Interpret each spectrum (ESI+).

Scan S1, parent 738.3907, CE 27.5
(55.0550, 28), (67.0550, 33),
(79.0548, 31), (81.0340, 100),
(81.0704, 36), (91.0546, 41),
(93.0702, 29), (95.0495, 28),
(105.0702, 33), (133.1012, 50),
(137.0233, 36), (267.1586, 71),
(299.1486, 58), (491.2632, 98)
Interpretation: Ion formula probably C34H60NO16+.
Annotated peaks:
  55.0550 C4H7+
  67.0550 C5H7+
  79.0548 C6H7+
  81.0340 C5H5O+
  81.0704 C6H9+
  91.0546 C7H7+
  93.0702 C7H9+
  95.0495 C6H7O+
  105.0702 C8H9+
  133.1012 C10H13+
  137.0233 C7H5O3+
  267.1586 C15H23O4+
  299.1486 C15H23O6+

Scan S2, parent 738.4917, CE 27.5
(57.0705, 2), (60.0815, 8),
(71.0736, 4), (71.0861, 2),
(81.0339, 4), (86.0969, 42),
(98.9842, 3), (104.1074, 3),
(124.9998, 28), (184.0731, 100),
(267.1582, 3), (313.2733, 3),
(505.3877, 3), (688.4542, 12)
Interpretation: Formula candidates: C37H73NO11P+ 0.60; C42H69NNaO8+ 0.09. Under C37H73NO11P+: assigned ions: 688.4542 C36H67NO9P+, 184.0731 C5H15NO4P+, 124.9998 C2H6O4P+, 86.0969 C5H12N+, 60.0815 C3H10N+.

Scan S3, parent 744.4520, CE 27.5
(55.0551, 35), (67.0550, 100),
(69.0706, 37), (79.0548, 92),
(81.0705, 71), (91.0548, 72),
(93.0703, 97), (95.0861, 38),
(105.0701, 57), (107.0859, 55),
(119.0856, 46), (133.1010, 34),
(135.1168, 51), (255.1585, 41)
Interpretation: Ion formula probably C38H66NO13+.
Annotated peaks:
  55.0551 C4H7+
  67.0550 C5H7+
  69.0706 C5H9+
  79.0548 C6H7+
  81.0705 C6H9+
  91.0548 C7H7+
  93.0703 C7H9+
  95.0861 C7H11+
  105.0701 C8H9+
  107.0859 C8H11+
  119.0856 C9H11+
  133.1010 C10H13+
  135.1168 C10H15+
  255.1585 C14H23O4+

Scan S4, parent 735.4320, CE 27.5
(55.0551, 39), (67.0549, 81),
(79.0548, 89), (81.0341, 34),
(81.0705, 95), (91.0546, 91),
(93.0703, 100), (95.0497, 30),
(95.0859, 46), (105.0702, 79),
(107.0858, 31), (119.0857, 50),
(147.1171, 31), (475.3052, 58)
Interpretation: Formula candidates: C40H63O12+ 0.51. Top candidate: [M+H]+ of C40H62O12. Under C40H63O12+: assigned ions: 475.3052 C28H43O6+, 147.1171 C11H15+, 119.0857 C9H11+, 107.0858 C8H11+, 105.0702 C8H9+, 95.0859 C7H11+, 95.0497 C6H7O+, 93.0703 C7H9+, 91.0546 C7H7+, 81.0705 C6H9+, 81.0341 C5H5O+, 79.0548 C6H7+, 67.0549 C5H7+, 55.0551 C4H7+. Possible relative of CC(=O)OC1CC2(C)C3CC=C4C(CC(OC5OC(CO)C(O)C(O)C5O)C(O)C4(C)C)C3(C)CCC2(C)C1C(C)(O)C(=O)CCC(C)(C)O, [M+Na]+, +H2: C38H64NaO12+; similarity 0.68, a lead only.

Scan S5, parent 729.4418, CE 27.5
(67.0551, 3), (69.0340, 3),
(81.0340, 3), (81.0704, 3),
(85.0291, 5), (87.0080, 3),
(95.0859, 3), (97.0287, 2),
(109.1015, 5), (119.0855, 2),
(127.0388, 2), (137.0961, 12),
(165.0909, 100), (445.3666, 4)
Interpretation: Ion formula probably C38H65O13+.
Annotated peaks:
  85.0291 C4H5O2+
  109.1015 C8H13+
  137.0961 C9H13O+
  165.0909 C10H13O2+

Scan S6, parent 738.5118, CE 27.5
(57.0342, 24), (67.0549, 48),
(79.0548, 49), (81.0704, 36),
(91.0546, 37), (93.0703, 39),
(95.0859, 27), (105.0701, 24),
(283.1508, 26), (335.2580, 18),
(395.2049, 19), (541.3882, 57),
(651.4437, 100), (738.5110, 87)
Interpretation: Low-mass fragments fit 105.0701 C8H9+, 95.0859 C7H11+, 93.0703 C7H9+, 91.0546 C7H7+, 81.0704 C6H9+, 79.0548 C6H7+.

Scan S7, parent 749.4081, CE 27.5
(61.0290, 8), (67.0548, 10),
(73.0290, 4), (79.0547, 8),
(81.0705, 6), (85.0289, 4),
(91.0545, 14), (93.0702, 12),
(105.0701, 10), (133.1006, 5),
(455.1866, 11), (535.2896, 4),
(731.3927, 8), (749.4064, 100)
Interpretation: Likely formula C38H62O13 ([M+Na]+, ion C38H62NaO13+).
Annotated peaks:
  61.0290 C2H5O2+
  67.0548 C5H7+
  73.0290 C3H5O2+
  79.0547 C6H7+
  81.0705 C6H9+
  85.0289 C4H5O2+
  91.0545 C7H7+
  93.0702 C7H9+
  105.0701 C8H9+
  133.1006 C10H13+
  749.4064 C38H62NaO13+ (precursor)

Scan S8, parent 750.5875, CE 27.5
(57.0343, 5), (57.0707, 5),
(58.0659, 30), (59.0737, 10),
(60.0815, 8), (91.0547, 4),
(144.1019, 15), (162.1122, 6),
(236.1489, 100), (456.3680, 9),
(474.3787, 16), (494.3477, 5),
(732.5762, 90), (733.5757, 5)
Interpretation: Ion formula probably C44H80NO8+.
Annotated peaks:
  57.0343 C3H5O+
  57.0707 C4H9+
  58.0659 C3H8N+
  60.0815 C3H10N+
  91.0547 C7H7+
  144.1019 C7H14NO2+
  162.1122 C7H16NO3+
  236.1489 C10H22NO5+
  456.3680 C26H50NO5+
  474.3787 C26H52NO6+
  494.3477 C28H48NO6+
  732.5762 C44H78NO7+ loss of H2O

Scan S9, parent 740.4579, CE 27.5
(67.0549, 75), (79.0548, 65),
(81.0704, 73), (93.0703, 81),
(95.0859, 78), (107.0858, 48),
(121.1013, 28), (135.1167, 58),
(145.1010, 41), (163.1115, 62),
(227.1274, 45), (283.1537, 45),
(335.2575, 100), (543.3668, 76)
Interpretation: Ion formula probably C39H66NO12+.
Annotated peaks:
  67.0549 C5H7+
  79.0548 C6H7+
  81.0704 C6H9+
  93.0703 C7H9+
  95.0859 C7H11+
  107.0858 C8H11+
  121.1013 C9H13+
  135.1167 C10H15+
  145.1010 C11H13+
  163.1115 C11H15O+
  227.1274 C12H19O4+
  283.1537 C15H23O5+
  335.2575 C21H35O3+
  543.3668 C33H51O6+ loss of C6H15NO6

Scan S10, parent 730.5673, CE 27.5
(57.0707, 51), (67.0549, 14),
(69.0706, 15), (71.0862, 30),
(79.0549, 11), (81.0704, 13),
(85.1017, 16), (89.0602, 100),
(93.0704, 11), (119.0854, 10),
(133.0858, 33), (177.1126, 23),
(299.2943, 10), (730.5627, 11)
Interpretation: [M+NH4]+ of C37H76O12; a weak lead is CCCCCCCCCCCCCCCOCCOCCOCCOCCOCCOCCOCCOCCOCCOCCOCCO or something close to it. Class: Organooxygen compounds.
Ranked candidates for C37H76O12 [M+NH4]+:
  CCCCCCCCCCCCCCCOCCOCCOCCOCCOCCOCCOCCOCCOCCOCCOCCO 32%
  something else 68%
Annotated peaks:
  57.0707 C4H9+
  67.0549 C5H7+
  69.0706 C5H9+
  71.0862 C5H11+
  79.0549 C6H7+
  81.0704 C6H9+
  85.1017 C6H13+
  89.0602 C4H9O2+
  93.0704 C7H9+
  119.0854 C9H11+
  133.0858 C6H13O3+
  177.1126 C8H17O4+
  299.2943 C19H39O2+
  730.5627 C37H80NO12+ (precursor)

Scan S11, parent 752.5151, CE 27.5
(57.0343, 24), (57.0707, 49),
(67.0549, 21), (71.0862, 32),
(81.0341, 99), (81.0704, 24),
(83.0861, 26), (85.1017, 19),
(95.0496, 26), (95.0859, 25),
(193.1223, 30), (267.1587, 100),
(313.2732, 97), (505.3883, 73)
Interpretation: Formula candidates: C38H74NO13+ 0.58. Under C38H74NO13+: assigned ions: 313.2732 C19H37O3+, 267.1587 C15H23O4+, 193.1223 C12H17O2+, 95.0859 C7H11+, 95.0496 C6H7O+, 85.1017 C6H13+, 83.0861 C6H11+, 81.0704 C6H9+, 81.0341 C5H5O+, 71.0862 C5H11+, 67.0549 C5H7+, 57.0707 C4H9+, 57.0343 C3H5O+.

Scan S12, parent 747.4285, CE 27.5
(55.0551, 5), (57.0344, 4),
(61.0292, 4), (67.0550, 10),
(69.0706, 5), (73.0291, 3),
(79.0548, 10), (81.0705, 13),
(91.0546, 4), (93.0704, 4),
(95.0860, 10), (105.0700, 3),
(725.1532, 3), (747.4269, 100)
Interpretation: Low-mass fragments fit 105.0700 C8H9+, 95.0860 C7H11+, 93.0704 C7H9+, 91.0546 C7H7+, 81.0705 C6H9+, 79.0548 C6H7+.

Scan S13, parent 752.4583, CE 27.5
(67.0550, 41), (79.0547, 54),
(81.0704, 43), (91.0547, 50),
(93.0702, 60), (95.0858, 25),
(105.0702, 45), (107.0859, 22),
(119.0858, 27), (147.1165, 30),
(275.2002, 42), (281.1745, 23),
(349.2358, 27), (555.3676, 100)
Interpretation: Ion formula probably C40H66NO12+.
Annotated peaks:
  67.0550 C5H7+
  79.0547 C6H7+
  81.0704 C6H9+
  91.0547 C7H7+
  93.0702 C7H9+
  95.0858 C7H11+
  105.0702 C8H9+
  107.0859 C8H11+
  119.0858 C9H11+
  147.1165 C11H15+
  275.2002 C18H27O2+
  281.1745 C16H25O4+
  555.3676 C34H51O6+ loss of C6H15NO6

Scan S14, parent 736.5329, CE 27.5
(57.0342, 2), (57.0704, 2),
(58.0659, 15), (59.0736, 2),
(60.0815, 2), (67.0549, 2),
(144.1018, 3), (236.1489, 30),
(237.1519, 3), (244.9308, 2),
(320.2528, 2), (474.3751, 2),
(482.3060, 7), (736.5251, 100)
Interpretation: Low-mass fragments fit 144.1018 C7H14NO2+, 57.0704 C4H9+.

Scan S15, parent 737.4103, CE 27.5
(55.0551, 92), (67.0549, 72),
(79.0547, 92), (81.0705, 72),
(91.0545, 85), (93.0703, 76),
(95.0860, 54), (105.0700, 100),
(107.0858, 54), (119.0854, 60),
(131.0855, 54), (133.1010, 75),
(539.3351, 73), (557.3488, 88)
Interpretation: Likely formula C39H60O13 ([M+H]+, ion C39H61O13+).
Annotated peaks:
  55.0551 C4H7+
  67.0549 C5H7+
  79.0547 C6H7+
  81.0705 C6H9+
  91.0545 C7H7+
  93.0703 C7H9+
  95.0860 C7H11+
  105.0700 C8H9+
  107.0858 C8H11+
  119.0854 C9H11+
  131.0855 C10H11+
  133.1010 C10H13+
  557.3488 C33H49O7+ loss of C6H12O6

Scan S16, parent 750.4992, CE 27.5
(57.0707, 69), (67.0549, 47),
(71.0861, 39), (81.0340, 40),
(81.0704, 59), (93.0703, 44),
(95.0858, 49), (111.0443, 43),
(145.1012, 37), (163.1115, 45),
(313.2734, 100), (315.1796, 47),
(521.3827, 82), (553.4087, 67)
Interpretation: Low-mass fragments fit 163.1115 C11H15O+, 145.1012 C11H13+, 111.0443 C6H7O2+, 95.0858 C7H11+, 93.0703 C7H9+, 81.0704 C6H9+, 81.0340 C5H5O+.

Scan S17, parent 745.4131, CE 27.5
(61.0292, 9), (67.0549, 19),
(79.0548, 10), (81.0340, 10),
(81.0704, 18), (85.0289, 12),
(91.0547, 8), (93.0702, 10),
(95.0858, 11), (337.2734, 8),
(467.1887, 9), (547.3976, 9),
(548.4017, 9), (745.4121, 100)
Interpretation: Likely formula C39H62O12 ([M+Na]+, ion C39H62NaO12+).
Annotated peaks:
  61.0292 C2H5O2+
  67.0549 C5H7+
  79.0548 C6H7+
  81.0340 C5H5O+
  81.0704 C6H9+
  85.0289 C4H5O2+
  91.0547 C7H7+
  93.0702 C7H9+
  95.0858 C7H11+
  337.2734 C21H37O3+
  467.1887 C21H32NaO10+
  547.3976 C31H56NaO6+ loss of C8H6O6
  745.4121 C39H62NaO12+ (precursor)

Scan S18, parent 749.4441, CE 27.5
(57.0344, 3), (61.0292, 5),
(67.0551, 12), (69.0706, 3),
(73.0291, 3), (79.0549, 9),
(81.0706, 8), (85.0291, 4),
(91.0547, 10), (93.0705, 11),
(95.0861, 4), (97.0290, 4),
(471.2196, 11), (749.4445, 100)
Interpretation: Low-mass fragments fit 97.0290 C5H5O2+, 95.0861 C7H11+, 93.0705 C7H9+, 91.0547 C7H7+.

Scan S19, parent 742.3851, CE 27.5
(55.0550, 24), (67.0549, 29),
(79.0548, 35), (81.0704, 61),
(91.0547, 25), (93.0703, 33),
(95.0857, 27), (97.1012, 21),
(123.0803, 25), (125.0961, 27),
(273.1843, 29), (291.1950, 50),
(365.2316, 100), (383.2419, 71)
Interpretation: Likely formula C33H56O17 ([M+NH4]+, ion C33H60NO17+).
Annotated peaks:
  55.0550 C4H7+
  67.0549 C5H7+
  79.0548 C6H7+
  81.0704 C6H9+
  91.0547 C7H7+
  93.0703 C7H9+
  95.0857 C7H11+
  97.1012 C7H13+
  123.0803 C8H11O+
  125.0961 C8H13O+
  273.1843 C18H25O2+
  291.1950 C18H27O3+
  365.2316 C21H33O5+
  383.2419 C21H35O6+

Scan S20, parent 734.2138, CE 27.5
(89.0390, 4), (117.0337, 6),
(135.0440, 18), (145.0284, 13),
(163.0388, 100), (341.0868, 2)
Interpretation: Ion formula probably C30H40NO20+.
Annotated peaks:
  89.0390 C7H5+
  117.0337 C8H5O+
  135.0440 C8H7O2+
  145.0284 C9H5O2+
  163.0388 C9H7O3+

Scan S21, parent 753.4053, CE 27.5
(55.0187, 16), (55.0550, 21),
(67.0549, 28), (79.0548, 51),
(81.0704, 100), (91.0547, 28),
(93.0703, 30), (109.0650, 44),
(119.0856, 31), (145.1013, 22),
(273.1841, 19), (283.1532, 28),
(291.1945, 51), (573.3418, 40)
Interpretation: Ion formula probably C39H61O14+.
Annotated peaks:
  55.0187 C3H3O+
  55.0550 C4H7+
  67.0549 C5H7+
  79.0548 C6H7+
  81.0704 C6H9+
  91.0547 C7H7+
  93.0703 C7H9+
  109.0650 C7H9O+
  119.0856 C9H11+
  145.1013 C11H13+
  273.1841 C18H25O2+
  573.3418 C33H49O8+ loss of C6H12O6

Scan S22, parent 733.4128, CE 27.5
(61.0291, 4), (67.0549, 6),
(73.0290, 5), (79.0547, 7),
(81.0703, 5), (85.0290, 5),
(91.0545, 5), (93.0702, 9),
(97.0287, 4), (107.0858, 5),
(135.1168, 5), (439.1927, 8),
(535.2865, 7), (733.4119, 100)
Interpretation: Likely formula C38H62O12 ([M+Na]+, ion C38H62NaO12+).
Annotated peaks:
  61.0291 C2H5O2+
  67.0549 C5H7+
  73.0290 C3H5O2+
  79.0547 C6H7+
  81.0703 C6H9+
  85.0290 C4H5O2+
  91.0545 C7H7+
  93.0702 C7H9+
  97.0287 C5H5O2+
  107.0858 C8H11+
  135.1168 C10H15+
  535.2865 C27H44NaO9+ loss of C11H18O3
  733.4119 C38H62NaO12+ (precursor)

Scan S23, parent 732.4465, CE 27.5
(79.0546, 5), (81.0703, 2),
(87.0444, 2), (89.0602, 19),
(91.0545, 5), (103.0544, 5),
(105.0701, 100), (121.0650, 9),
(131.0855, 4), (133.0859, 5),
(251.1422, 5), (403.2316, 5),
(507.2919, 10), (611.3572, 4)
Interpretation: Low-mass fragments fit 133.0859 C6H13O3+, 121.0650 C8H9O+, 105.0701 C8H9+, 91.0545 C7H7+, 89.0602 C4H9O2+, 79.0546 C6H7+.

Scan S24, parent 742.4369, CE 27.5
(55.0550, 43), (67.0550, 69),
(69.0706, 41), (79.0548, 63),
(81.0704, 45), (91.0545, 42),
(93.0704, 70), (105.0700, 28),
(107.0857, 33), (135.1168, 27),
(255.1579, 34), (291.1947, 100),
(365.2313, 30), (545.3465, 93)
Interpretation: Likely formula C38H60O13 ([M+NH4]+, ion C38H64NO13+).
Annotated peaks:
  55.0550 C4H7+
  67.0550 C5H7+
  69.0706 C5H9+
  79.0548 C6H7+
  81.0704 C6H9+
  91.0545 C7H7+
  93.0704 C7H9+
  105.0700 C8H9+
  107.0857 C8H11+
  135.1168 C10H15+
  545.3465 C32H49O7+ loss of C6H15NO6

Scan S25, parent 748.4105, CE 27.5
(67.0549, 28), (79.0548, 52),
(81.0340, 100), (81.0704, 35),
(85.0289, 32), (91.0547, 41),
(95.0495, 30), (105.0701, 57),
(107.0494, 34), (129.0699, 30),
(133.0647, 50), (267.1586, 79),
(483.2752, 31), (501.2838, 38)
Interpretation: Low-mass fragments fit 129.0699 C10H9+, 107.0494 C7H7O+, 105.0701 C8H9+, 95.0495 C6H7O+, 91.0547 C7H7+, 85.0289 C4H5O2+, 81.0704 C6H9+, 81.0340 C5H5O+, 79.0548 C6H7+.

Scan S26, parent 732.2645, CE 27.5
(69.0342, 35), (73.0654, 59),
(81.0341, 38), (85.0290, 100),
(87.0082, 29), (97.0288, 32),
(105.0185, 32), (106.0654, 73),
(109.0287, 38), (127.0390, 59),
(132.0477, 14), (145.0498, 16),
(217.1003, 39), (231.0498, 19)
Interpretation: Low-mass fragments fit 145.0498 C6H9O4+, 127.0390 C6H7O3+, 109.0287 C6H5O2+, 106.0654 C7H8N+, 105.0185 C3H5O4+, 97.0288 C5H5O2+, 87.0082 C3H3O3+, 85.0290 C4H5O2+, 81.0341 C5H5O+, 73.0654 C4H9O+. Formula candidates: C39H42NO13+ 0.50.

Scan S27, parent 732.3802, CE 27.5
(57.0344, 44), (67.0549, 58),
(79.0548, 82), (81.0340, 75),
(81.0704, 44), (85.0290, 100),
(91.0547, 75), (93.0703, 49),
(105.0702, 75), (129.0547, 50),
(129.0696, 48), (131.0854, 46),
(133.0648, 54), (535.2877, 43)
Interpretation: Ion formula probably C35H58NO15+.
Annotated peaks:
  57.0344 C3H5O+
  67.0549 C5H7+
  79.0548 C6H7+
  81.0340 C5H5O+
  81.0704 C6H9+
  85.0290 C4H5O2+
  91.0547 C7H7+
  93.0703 C7H9+
  105.0702 C8H9+
  129.0547 C6H9O3+
  129.0696 C10H9+
  131.0854 C10H11+
  133.0648 C9H9O+

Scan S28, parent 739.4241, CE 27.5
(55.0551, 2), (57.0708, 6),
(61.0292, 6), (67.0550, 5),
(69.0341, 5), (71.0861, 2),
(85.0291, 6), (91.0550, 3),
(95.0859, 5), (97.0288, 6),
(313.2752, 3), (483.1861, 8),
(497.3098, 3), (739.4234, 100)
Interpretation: Low-mass fragments fit 97.0288 C5H5O2+, 95.0859 C7H11+, 71.0861 C5H11+, 69.0341 C4H5O+.

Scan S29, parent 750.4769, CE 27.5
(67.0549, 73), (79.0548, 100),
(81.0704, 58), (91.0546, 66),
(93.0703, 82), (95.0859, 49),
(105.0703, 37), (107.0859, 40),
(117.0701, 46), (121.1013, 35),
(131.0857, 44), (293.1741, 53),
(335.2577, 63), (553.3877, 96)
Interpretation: Low-mass fragments fit 131.0857 C10H11+, 121.1013 C9H13+, 117.0701 C9H9+, 107.0859 C8H11+, 105.0703 C8H9+, 95.0859 C7H11+, 93.0703 C7H9+, 91.0546 C7H7+, 81.0704 C6H9+, 79.0548 C6H7+. Formula candidates: C41H68NO11+ 0.13.

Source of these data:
Organism listed for the study: Alsophila spinulosa
Instrument: Q Exactive
Project: Reference metabolome of Alsophila spinulosa, several tissues, redundant spectra removed
